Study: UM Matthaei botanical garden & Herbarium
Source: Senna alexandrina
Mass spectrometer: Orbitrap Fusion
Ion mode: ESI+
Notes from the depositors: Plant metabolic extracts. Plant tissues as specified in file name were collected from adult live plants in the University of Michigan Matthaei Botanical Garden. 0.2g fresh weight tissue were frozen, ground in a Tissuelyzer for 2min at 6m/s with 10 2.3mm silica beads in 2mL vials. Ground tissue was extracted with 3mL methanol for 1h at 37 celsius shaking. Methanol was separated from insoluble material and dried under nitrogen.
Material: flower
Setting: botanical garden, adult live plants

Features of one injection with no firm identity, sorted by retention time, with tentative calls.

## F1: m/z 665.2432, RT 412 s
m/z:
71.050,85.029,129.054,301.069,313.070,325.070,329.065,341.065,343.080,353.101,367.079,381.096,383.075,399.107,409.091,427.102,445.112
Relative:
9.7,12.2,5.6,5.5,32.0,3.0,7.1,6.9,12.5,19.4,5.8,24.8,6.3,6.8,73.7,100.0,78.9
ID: Ion C32H41O15+, likely [M+H]+ of C32H40O15; structure open. Confidence 0.79.
Peak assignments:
71.050 = C4H7O+
85.029 = C4H5O2+
129.054 = C6H9O3+
313.070 = C17H13O6+
329.065 = C17H13O7+
341.065 = C18H13O7+
343.080 = C18H15O7+
353.101 = C20H17O6+
381.096 = C21H17O7+
383.075 = C20H15O8+
399.107 = C21H19O8+
427.102 = C22H19O9+
445.112 = C22H21O10+

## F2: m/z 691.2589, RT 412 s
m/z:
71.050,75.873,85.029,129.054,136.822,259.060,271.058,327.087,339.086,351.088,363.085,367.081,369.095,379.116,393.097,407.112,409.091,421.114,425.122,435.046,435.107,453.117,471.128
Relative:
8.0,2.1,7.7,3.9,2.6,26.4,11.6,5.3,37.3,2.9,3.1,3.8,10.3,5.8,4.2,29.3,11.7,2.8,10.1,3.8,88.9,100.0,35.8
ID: Best ion formula, uncertain: C34H43O15+. Confidence 0.51.
Peak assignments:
71.050 = C4H7O+
85.029 = C4H5O2+
259.060 = C14H11O5+
327.087 = C18H15O6+
339.086 = C19H15O6+
379.116 = C22H19O6+
393.097 = C22H17O7+
407.112 = C23H19O7+
409.091 = C22H17O8+
425.122 = C23H21O8+
453.117 = C24H21O9+
471.128 = C24H23O10+

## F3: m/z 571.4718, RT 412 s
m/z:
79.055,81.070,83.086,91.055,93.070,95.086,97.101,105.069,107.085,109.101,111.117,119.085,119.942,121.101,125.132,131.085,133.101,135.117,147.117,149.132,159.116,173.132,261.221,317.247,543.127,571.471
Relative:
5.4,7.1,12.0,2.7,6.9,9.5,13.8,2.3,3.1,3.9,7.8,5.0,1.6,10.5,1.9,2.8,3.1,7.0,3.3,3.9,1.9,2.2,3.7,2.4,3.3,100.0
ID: Best ion formula, uncertain: C37H63O4+.
Peak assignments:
79.055 = C6H7+
81.070 = C6H9+
83.086 = C6H11+
91.055 = C7H7+
93.070 = C7H9+
95.086 = C7H11+
97.101 = C7H13+
105.069 = C8H9+
107.085 = C8H11+
109.101 = C8H13+
111.117 = C8H15+
119.085 = C9H11+
121.101 = C9H13+
125.132 = C9H17+
131.085 = C10H11+
133.101 = C10H13+
135.117 = C10H15+
147.117 = C11H15+
149.132 = C11H17+
173.132 = C13H17+
261.221 = C18H29O+
317.247 = C21H33O2+
571.471 = C37H63O4+ (precursor)

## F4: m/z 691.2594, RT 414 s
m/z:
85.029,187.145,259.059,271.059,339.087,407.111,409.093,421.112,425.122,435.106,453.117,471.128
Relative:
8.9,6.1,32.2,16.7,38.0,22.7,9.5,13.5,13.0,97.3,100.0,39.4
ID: Best ion formula, uncertain: C34H43O15+. Confidence 0.51.
Peak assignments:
85.029 = C4H5O2+
271.059 = C15H11O5+
339.087 = C19H15O6+
409.093 = C22H17O8+
421.112 = C20H21O10+
425.122 = C23H21O8+
453.117 = C24H21O9+
471.128 = C24H23O10+

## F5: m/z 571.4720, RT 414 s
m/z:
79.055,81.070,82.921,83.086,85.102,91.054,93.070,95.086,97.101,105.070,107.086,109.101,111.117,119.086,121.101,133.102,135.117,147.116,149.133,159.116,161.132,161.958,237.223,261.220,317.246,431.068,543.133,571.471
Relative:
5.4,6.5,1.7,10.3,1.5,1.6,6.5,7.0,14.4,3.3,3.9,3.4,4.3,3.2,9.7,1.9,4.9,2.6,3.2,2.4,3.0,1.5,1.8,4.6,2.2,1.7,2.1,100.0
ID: Best ion formula, uncertain: C37H63O4+.
Peak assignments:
79.055 = C6H7+
81.070 = C6H9+
83.086 = C6H11+
85.102 = C6H13+
91.054 = C7H7+
93.070 = C7H9+
95.086 = C7H11+
97.101 = C7H13+
105.070 = C8H9+
107.086 = C8H11+
109.101 = C8H13+
111.117 = C8H15+
119.086 = C9H11+
121.101 = C9H13+
133.102 = C10H13+
135.117 = C10H15+
147.116 = C11H15+
149.133 = C11H17+
159.116 = C12H15+
161.132 = C12H17+
317.246 = C21H33O2+
571.471 = C37H63O4+ (precursor)

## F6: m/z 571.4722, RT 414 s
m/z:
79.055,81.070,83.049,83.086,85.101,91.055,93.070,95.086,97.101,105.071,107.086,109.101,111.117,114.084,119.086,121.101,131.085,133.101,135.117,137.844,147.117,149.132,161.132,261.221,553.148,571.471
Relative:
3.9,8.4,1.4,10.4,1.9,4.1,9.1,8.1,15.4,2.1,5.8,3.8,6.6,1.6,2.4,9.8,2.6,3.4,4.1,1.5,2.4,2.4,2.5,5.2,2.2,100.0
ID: Best ion formula, uncertain: C37H63O4+.
Peak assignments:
79.055 = C6H7+
81.070 = C6H9+
83.049 = C5H7O+
83.086 = C6H11+
85.101 = C6H13+
91.055 = C7H7+
93.070 = C7H9+
95.086 = C7H11+
97.101 = C7H13+
105.071 = C8H9+
107.086 = C8H11+
109.101 = C8H13+
111.117 = C8H15+
119.086 = C9H11+
121.101 = C9H13+
131.085 = C10H11+
133.101 = C10H13+
135.117 = C10H15+
147.117 = C11H15+
149.132 = C11H17+
261.221 = C18H29O+
571.471 = C37H63O4+ (precursor)

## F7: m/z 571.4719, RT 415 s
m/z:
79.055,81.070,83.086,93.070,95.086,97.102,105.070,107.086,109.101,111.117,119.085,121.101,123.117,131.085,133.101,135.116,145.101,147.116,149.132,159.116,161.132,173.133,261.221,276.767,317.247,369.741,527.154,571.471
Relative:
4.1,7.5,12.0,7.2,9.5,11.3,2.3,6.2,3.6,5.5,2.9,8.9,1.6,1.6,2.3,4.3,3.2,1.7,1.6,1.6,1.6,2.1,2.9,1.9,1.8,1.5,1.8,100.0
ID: Best ion formula, uncertain: C37H63O4+.
Peak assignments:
79.055 = C6H7+
81.070 = C6H9+
83.086 = C6H11+
93.070 = C7H9+
95.086 = C7H11+
97.102 = C7H13+
105.070 = C8H9+
107.086 = C8H11+
109.101 = C8H13+
111.117 = C8H15+
119.085 = C9H11+
121.101 = C9H13+
123.117 = C9H15+
131.085 = C10H11+
133.101 = C10H13+
135.116 = C10H15+
145.101 = C11H13+
147.116 = C11H15+
149.132 = C11H17+
159.116 = C12H15+
161.132 = C12H17+
173.133 = C13H17+
261.221 = C18H29O+
317.247 = C21H33O2+
571.471 = C37H63O4+ (precursor)

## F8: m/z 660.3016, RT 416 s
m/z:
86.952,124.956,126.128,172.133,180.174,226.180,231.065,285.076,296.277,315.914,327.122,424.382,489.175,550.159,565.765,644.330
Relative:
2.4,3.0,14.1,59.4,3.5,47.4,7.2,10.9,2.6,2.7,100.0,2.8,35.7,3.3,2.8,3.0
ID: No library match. Formula candidates: C34H46NO12+ (score 0.61, explains 76%). Assuming C34H46NO12+: peaks explained: 489.175 C25H29O10+, 327.122 C19H19O5+, 285.076 C16H13O5+, 231.065 C13H11O4+, 226.180 C13H24NO2+, 172.133 C9H18NO2+.

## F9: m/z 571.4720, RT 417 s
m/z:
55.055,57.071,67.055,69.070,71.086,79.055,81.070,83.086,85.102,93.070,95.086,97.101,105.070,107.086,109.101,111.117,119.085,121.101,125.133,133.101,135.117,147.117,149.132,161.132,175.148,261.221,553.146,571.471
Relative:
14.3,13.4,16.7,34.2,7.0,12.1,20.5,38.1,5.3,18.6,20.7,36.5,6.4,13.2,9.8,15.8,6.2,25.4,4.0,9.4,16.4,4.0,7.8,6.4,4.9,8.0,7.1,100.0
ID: Best ion formula, uncertain: C37H63O4+.
Peak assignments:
55.055 = C4H7+
57.071 = C4H9+
67.055 = C5H7+
69.070 = C5H9+
71.086 = C5H11+
79.055 = C6H7+
81.070 = C6H9+
83.086 = C6H11+
85.102 = C6H13+
93.070 = C7H9+
95.086 = C7H11+
97.101 = C7H13+
105.070 = C8H9+
107.086 = C8H11+
109.101 = C8H13+
111.117 = C8H15+
119.085 = C9H11+
121.101 = C9H13+
125.133 = C9H17+
133.101 = C10H13+
135.117 = C10H15+
147.117 = C11H15+
149.132 = C11H17+
161.132 = C12H17+
175.148 = C13H19+
261.221 = C18H29O+
571.471 = C37H63O4+ (precursor)

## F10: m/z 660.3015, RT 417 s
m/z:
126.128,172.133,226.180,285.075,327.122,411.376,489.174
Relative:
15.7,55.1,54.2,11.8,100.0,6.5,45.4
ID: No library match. Formula candidates: C34H46NO12+ (score 0.62, explains 94%). Assuming C34H46NO12+: main product ions: 489.174 C25H29O10+, 327.122 C19H19O5+, 285.075 C16H13O5+, 226.180 C13H24NO2+, 172.133 C9H18NO2+.

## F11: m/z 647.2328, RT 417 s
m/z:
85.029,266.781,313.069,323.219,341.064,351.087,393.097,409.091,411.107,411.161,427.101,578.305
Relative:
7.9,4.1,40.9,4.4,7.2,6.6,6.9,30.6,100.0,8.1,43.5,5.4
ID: Best ion formula, uncertain: C32H39O14+. Confidence 0.81.
Peak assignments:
85.029 = C4H5O2+
313.069 = C17H13O6+
351.087 = C20H15O6+
393.097 = C22H17O7+
409.091 = C22H17O8+
411.107 = C22H19O8+
427.101 = C22H19O9+

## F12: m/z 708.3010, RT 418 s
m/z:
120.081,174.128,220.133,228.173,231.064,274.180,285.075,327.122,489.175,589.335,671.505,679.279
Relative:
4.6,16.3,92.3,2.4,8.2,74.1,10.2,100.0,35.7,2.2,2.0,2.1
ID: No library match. Formula candidates: C38H46NO12+ (score 0.48, explains 77%). By mass alone: 174.128 C12H16N+.

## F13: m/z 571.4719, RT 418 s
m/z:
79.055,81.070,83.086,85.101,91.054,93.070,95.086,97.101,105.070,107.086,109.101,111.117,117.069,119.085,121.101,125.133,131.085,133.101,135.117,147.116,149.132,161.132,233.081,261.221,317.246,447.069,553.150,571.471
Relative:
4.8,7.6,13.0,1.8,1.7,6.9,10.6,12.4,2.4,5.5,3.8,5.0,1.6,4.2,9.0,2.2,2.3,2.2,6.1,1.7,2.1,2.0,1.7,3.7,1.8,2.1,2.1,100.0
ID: Best ion formula, uncertain: C37H63O4+.
Peak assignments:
79.055 = C6H7+
81.070 = C6H9+
83.086 = C6H11+
85.101 = C6H13+
91.054 = C7H7+
93.070 = C7H9+
95.086 = C7H11+
97.101 = C7H13+
105.070 = C8H9+
107.086 = C8H11+
109.101 = C8H13+
111.117 = C8H15+
117.069 = C9H9+
119.085 = C9H11+
121.101 = C9H13+
125.133 = C9H17+
131.085 = C10H11+
133.101 = C10H13+
135.117 = C10H15+
147.116 = C11H15+
149.132 = C11H17+
161.132 = C12H17+
233.081 = C13H13O4+
261.221 = C18H29O+
317.246 = C21H33O2+
571.471 = C37H63O4+ (precursor)

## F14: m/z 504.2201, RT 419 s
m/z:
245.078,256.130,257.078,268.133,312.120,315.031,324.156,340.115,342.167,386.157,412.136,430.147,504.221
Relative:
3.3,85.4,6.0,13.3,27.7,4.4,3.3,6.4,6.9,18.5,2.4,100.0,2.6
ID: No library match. No formula scored well.

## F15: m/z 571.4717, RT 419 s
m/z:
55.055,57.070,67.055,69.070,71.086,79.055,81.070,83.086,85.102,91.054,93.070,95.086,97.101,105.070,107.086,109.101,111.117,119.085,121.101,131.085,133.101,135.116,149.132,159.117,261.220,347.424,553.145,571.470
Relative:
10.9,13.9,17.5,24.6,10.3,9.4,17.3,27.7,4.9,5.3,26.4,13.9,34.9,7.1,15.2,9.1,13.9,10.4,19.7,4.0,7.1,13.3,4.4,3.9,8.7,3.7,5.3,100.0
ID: Best ion formula, uncertain: C37H63O4+.
Peak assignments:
55.055 = C4H7+
57.070 = C4H9+
67.055 = C5H7+
69.070 = C5H9+
71.086 = C5H11+
79.055 = C6H7+
81.070 = C6H9+
83.086 = C6H11+
85.102 = C6H13+
91.054 = C7H7+
93.070 = C7H9+
95.086 = C7H11+
97.101 = C7H13+
105.070 = C8H9+
107.086 = C8H11+
109.101 = C8H13+
111.117 = C8H15+
119.085 = C9H11+
121.101 = C9H13+
131.085 = C10H11+
133.101 = C10H13+
135.116 = C10H15+
149.132 = C11H17+
159.117 = C12H15+
261.220 = C18H29O+
571.470 = C37H63O4+ (precursor)

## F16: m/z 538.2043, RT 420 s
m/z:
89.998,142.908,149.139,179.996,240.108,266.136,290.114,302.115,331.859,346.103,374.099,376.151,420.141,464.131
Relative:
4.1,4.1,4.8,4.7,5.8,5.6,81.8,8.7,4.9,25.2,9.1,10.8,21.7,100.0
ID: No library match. Formula candidates: C27H33NNaO9+ (score 0.55, explains 84%); C22H37NO12P+ (score 0.35, explains 88%). If right, neutral C27H33NO9, [M+Na]+. Assuming C27H33NNaO9+: peaks explained: 464.131 C23H23NNaO8+, 420.141 C22H23NNaO6+, 376.151 C21H23NNaO4+, 374.099 C20H17NNaO5+, 302.115 C18H17NNaO2+, 290.114 C17H17NNaO2+, 266.136 C12H21NNaO4+, 240.108 C8H18NO7+. Mass differences fit C6H10O5 to 376.151.

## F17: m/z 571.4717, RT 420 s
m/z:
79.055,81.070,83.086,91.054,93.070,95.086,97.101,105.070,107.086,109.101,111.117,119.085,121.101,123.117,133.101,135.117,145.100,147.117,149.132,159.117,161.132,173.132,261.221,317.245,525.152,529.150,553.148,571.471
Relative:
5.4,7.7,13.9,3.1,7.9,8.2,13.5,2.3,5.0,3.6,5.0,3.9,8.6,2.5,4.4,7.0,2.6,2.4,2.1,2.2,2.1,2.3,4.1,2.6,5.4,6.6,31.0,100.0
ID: Ion formula C37H63O4+; adduct and structure open. Confidence 0.95.
Peak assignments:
79.055 = C6H7+
81.070 = C6H9+
83.086 = C6H11+
91.054 = C7H7+
93.070 = C7H9+
95.086 = C7H11+
97.101 = C7H13+
105.070 = C8H9+
107.086 = C8H11+
109.101 = C8H13+
111.117 = C8H15+
119.085 = C9H11+
121.101 = C9H13+
123.117 = C9H15+
133.101 = C10H13+
135.117 = C10H15+
147.117 = C11H15+
149.132 = C11H17+
159.117 = C12H15+
161.132 = C12H17+
173.132 = C13H17+
261.221 = C18H29O+
571.471 = C37H63O4+ (precursor)

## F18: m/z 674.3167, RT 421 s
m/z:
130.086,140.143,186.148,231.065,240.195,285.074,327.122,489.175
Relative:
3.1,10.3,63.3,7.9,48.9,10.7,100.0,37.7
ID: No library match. Formula candidates: C35H48NO12+ (score 0.46, explains 86%). By mass alone: 140.143 C9H18N+.

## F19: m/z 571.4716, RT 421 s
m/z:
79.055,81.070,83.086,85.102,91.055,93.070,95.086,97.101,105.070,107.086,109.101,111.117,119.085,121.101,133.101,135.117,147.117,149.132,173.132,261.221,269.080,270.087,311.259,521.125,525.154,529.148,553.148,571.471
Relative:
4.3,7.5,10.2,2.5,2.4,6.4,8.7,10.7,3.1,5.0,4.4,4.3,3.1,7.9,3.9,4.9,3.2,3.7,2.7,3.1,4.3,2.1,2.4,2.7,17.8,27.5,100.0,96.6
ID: Best ion formula, uncertain: C35H64NaO4+. Another ion of the same compound would help confirm this.
